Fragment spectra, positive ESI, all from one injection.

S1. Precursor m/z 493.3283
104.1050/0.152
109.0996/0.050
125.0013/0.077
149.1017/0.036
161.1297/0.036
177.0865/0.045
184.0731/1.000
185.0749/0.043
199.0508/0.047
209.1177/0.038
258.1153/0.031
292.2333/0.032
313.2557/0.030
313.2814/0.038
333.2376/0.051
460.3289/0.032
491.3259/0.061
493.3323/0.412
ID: By mass alone: 104.1050 C5H14NO+. Possible markers: 104.1050 (choline). Ranked ion formulas (unconfirmed): C24H49N2O6S+ (88% of fragment height). Retention 7.4 min.

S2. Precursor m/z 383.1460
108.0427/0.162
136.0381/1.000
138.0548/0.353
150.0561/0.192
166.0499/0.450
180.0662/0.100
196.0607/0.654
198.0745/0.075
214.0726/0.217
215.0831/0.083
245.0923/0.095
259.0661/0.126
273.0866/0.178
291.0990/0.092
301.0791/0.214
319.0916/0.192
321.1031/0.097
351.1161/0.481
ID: Neutral losses: C8H13NO5 to 180.0662. Ranked ion formulas (unconfirmed): C17H23N2O8+ (97% of fragment height). Retention 2.8 min.

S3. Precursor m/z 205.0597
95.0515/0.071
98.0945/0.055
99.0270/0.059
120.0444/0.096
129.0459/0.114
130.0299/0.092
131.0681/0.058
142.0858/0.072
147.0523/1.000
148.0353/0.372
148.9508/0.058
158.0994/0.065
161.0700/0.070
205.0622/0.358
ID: Ion formula C10H9N2O3+; adduct and structure open. A better scan would help confirm this. Some main peaks are unassigned, so the spectrum may be mixed. Retention 2.2 min.

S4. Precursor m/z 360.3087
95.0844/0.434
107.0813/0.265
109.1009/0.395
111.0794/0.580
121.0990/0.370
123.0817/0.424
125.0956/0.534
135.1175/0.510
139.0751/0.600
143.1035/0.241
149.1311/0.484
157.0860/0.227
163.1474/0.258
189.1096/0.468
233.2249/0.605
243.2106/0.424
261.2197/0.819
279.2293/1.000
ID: Ranked ion formulas (unconfirmed): C20H42NO4+ (88% of fragment height). Top candidate: [M+NH4]+ of C20H38O4. If C20H42NO4+: peaks explained: 279.2293 C18H31O2+, 261.2197 C18H29O+, 243.2106 C18H27+, 233.2249 C17H29+, 189.1096 C9H17O4+, 163.1474 C12H19+, 157.0860 C8H13O3+, 149.1311 C11H17+, 139.0751 C8H11O2+, 135.1175 C10H15+, 125.0956 C8H13O+, 123.0817 C8H11O+, 111.0794 C7H11O+, 109.1009 C8H13+, 95.0844 C7H11+. Retention 7.2 min.

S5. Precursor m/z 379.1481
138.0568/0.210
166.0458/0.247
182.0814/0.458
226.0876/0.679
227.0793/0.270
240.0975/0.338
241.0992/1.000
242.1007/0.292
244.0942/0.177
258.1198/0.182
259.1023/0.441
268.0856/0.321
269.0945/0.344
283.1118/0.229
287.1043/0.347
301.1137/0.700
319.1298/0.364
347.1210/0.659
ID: Neutral losses: CH4O to 347.1210, C2H4O2 to 319.1298. Retention 3.0 min.

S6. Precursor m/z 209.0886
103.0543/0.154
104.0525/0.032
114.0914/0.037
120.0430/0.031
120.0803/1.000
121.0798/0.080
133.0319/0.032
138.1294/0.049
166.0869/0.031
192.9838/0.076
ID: Ranked ion formulas (unconfirmed): C11H11F2N2+ (40% of fragment height). Retention 2.5 min.

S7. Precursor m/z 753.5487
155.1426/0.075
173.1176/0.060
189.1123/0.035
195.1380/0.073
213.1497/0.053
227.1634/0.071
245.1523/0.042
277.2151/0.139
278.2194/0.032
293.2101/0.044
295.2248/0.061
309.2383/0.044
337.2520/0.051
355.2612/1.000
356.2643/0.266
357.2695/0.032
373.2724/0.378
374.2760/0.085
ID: Ranked ion formulas (unconfirmed): C41H78NaO10+ (97% of fragment height). Retention 5.0 min.

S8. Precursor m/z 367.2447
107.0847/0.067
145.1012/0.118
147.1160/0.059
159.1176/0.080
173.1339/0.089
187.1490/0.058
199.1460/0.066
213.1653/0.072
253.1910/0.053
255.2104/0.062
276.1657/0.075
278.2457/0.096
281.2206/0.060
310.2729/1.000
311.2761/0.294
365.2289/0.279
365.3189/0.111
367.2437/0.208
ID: Best ion formula, uncertain: C21H35O5+. The call may need more than this one scan. Retention 5.5 min.

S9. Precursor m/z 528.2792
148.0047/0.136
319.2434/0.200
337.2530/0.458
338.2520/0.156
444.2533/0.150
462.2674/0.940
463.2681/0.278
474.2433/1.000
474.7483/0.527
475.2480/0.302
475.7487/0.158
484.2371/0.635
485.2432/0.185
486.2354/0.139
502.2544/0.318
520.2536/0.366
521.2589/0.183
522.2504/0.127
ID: Neutral losses: C3H6 to 486.2354. Retention 3.9 min.

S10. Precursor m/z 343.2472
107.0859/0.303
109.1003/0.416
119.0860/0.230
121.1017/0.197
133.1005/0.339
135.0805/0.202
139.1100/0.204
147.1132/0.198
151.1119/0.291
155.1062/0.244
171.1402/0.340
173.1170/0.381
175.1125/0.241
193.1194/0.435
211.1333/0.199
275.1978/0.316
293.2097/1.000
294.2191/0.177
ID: Best ion formula, uncertain: C19H35O5+. A better scan would help confirm this. Confidence 0.83. Retention 5.3 min.
Peak formulas, by exact mass: 107.0859 = C8H11+; 109.1003 = C8H13+; 119.0860 = C9H11+; 121.1017 = C9H13+; 133.1005 = C10H13+; 135.0805 = C9H11O+; 139.1100 = C9H15O+; 151.1119 = C10H15O+ (C9H20O4 lost); 155.1062 = C9H15O2+ (C10H20O3 lost); 173.1170 = C9H17O3+ (C10H18O2 lost); 175.1125 = C12H15O+ (C7H20O4 lost); 211.1333 = C12H19O3+ (C7H16O2 lost); 275.1978 = C18H27O2+ (CH8O3 lost); 293.2097 = C18H29O3+ (CH6O2 lost)

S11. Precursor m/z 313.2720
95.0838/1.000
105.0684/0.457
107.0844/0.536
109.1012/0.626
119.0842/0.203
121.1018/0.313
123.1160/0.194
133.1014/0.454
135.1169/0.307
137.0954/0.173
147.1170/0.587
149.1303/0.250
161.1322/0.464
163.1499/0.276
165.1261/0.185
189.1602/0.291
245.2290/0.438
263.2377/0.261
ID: Best ion formula, uncertain: C19H37O3+. Confidence 0.54. Retention 7.6 min.
Peak formulas, by exact mass: 95.0838 = C7H11+; 105.0684 = C8H9+; 107.0844 = C8H11+; 109.1012 = C8H13+; 119.0842 = C9H11+ (C10H26O3 lost); 121.1018 = C9H13+ (C10H24O3 lost); 123.1160 = C9H15+ (C10H22O3 lost); 133.1014 = C10H13+ (C9H24O3 lost); 135.1169 = C10H15+ (C9H22O3 lost); 137.0954 = C9H13O+ (C10H24O2 lost); 147.1170 = C11H15+ (C8H22O3 lost); 161.1322 = C12H17+ (C7H20O3 lost); 165.1261 = C11H17O+ (C8H20O2 lost); 263.2377 = C18H31O+ (CH6O2 lost)

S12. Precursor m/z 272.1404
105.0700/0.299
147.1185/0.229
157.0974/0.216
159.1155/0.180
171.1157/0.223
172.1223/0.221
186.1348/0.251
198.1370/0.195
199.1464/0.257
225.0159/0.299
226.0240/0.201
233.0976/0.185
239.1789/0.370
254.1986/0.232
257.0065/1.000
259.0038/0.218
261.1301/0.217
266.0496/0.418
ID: Best ion formula, uncertain: C15H18N3O2+. A better scan would help confirm this. Some main peaks are unassigned, so the spectrum may be mixed. Retention 3.8 min.

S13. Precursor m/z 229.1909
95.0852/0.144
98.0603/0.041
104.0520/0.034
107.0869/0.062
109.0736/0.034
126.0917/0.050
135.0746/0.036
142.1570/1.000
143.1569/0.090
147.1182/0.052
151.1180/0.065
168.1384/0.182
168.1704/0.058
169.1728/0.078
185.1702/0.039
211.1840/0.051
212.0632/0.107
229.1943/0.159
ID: Ranked ion formulas (unconfirmed): C12H25N2O2+ (47% of fragment height). Top candidate: [M+H]+ of C12H24N2O2. If C12H25N2O2+: main product ions: 168.1384 C10H18NO+, 142.1570 C9H20N+, 126.0917 C7H12NO+, 107.0869 C8H11+, 98.0603 C5H8NO+, 95.0852 C7H11+. Retention 4.7 min.

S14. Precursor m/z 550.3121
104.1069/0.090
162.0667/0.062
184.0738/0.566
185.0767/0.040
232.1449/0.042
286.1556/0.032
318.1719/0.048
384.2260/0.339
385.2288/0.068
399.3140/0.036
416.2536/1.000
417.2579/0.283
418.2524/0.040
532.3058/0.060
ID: Ion formula C26H49NO9P+; adduct and structure open. A better scan would help confirm this. Confidence 0.97. Retention 4.7 min.
Peak formulas, by exact mass: 104.1069 = C5H14NO+; 416.2536 = C21H39NO5P+ (C5H10O4 lost); 532.3058 = C26H47NO8P+ (H2O lost)

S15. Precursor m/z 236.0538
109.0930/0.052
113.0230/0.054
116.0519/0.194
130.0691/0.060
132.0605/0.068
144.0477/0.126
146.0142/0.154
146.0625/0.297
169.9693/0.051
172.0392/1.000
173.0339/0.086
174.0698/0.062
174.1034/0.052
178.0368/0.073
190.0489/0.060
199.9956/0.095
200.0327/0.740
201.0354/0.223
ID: Best ion formula, uncertain: C11H10NO5+. Confidence 0.56. Retention 1.1 min.
Peak formulas, by exact mass: 113.0230 = C5H5O3+ (C6H5NO2 lost); 172.0392 = C10H6NO2+ (CH2O2 + H2O lost); 190.0489 = C10H8NO3+ (CH2O2 lost); 200.0327 = C11H6NO3+ (2 H2O lost)

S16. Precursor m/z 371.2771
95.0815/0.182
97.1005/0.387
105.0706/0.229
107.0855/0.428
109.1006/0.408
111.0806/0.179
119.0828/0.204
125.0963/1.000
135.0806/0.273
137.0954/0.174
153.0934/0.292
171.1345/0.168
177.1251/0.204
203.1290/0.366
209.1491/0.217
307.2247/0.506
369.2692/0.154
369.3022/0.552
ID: Best ion formula, uncertain: C21H39O5+. Confidence 0.82. Retention 7.3 min.
Peak formulas, by exact mass: 97.1005 = C7H13+; 105.0706 = C8H9+; 107.0855 = C8H11+; 109.1006 = C8H13+; 111.0806 = C7H11O+; 125.0963 = C8H13O+; 135.0806 = C9H11O+; 137.0954 = C9H13O+; 177.1251 = C12H17O+ (C9H22O4 lost); 203.1290 = C10H19O4+ (C11H20O lost); 307.2247 = C19H31O3+ (C2H8O2 lost)

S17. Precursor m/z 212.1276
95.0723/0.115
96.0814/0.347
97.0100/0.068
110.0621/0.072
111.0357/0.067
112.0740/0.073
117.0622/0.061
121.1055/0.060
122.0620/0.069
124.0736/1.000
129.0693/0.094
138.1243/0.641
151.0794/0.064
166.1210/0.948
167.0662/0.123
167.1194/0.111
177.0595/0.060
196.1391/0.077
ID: Ion C11H18NO3+, likely [M+H]+ of C11H17NO3; structure open. Retention 3.5 min.

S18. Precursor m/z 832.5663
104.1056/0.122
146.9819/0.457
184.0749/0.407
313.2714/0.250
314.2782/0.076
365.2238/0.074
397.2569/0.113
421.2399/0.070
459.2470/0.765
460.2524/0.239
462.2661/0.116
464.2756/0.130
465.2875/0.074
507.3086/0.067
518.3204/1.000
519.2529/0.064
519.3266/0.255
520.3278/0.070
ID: Best ion formula, uncertain: C44H83NO11P+. Confidence 0.56. Retention 5.8 min.
Peak formulas, by exact mass: 104.1056 = C5H14NO+; 184.0749 = C12H10NO+; 313.2714 = C19H37O3+; 397.2569 = C22H37O6+; 459.2470 = C23H40O7P+; 464.2756 = C22H43NO7P+; 465.2875 = C26H41O7+; 507.3086 = C25H48O8P+; 518.3204 = C26H49NO7P+

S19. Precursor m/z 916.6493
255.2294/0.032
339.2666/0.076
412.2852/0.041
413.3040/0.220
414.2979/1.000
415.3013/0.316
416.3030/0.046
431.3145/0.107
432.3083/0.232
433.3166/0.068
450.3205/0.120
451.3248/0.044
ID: Best ion formula, uncertain: C52H90N3O10+. This ion alone may not settle the call. Confidence 0.78. Retention 5.2 min.

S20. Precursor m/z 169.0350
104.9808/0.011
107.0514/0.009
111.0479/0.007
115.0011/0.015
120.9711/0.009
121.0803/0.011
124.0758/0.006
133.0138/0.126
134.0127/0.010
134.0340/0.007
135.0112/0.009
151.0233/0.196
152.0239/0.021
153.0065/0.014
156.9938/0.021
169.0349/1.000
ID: Best ion formula, uncertain: C4H9O7+. This ion alone may not settle the call. Confidence 0.59. Retention 0.9 min.
Peak formulas, by exact mass: 104.9808 = C2HO5+ (C2H8O2 lost); 115.0011 = C4H3O4+ (3 H2O lost); 133.0138 = C4H5O5+ (2 H2O lost); 151.0233 = C4H7O6+ (H2O lost); 169.0349 = precursor

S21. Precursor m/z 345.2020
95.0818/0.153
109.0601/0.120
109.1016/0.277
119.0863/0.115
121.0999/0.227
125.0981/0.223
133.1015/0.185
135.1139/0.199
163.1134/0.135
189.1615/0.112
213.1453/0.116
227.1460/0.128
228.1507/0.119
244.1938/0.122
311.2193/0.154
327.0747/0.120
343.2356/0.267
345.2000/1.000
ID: Best ion formula, uncertain: C19H30NaO4+. The call may need more than this one scan. Confidence 0.61. Retention 6.8 min.
Peak formulas, by exact mass: 109.1016 = C8H13+; 119.0863 = C9H11+; 133.1015 = C10H13+; 213.1453 = C10H22NaO3+ (C9H8O lost); 345.2000 = precursor

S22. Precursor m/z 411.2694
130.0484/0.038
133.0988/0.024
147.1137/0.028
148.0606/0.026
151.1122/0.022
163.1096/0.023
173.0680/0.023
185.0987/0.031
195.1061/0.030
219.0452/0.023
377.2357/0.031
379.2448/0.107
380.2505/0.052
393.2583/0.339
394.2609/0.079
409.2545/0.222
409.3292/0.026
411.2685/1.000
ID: Neutral losses: H2O to 393.2583, CH4O to 379.2448. Retention 6.7 min.

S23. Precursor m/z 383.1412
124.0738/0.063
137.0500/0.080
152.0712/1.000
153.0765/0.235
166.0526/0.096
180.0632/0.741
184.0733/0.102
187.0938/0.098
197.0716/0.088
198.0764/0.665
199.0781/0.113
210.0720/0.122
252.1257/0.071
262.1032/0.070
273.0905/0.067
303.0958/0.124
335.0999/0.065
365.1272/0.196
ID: Ranked ion formulas (unconfirmed): C21H23N2O3S+ (96% of fragment height). Top candidate: [M+H]+ of C21H22N2O3S. If C21H23N2O3S+: fragment formulas: 365.1272 C21H21N2O2S+, 303.0958 C19H15N2S+, 273.0905 C19H13O2+, 197.0716 C12H9N2O+, 184.0733 C12H10NO+, 180.0632 C9H10NO3+, 166.0526 C5H12NO3S+, 152.0712 C8H10NO2+, 124.0738 C7H10NO+. Retention 0.9 min.

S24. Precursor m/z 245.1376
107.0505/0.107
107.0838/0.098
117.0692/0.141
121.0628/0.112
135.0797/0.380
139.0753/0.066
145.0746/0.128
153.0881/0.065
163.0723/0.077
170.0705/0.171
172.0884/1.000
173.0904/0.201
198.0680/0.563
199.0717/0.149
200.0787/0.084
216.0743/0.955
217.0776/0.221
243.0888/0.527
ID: Best ion formula, uncertain: C12H21O5+. This ion alone may not settle the call. Some main peaks are unassigned, so the spectrum may be mixed. Retention 3.4 min.

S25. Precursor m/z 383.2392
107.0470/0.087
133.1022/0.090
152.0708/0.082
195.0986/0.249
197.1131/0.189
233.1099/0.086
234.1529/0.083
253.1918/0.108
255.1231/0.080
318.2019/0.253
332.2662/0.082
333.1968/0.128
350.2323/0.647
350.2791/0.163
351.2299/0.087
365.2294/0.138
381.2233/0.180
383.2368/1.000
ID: Neutral losses: H2O to 365.2294. Retention 4.9 min.

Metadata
Source given for the study: animalia
MS platform: maXis
Preparation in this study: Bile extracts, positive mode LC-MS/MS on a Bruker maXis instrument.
Material: bile
Method: positive mode LC-MS/MS, maXis
Study: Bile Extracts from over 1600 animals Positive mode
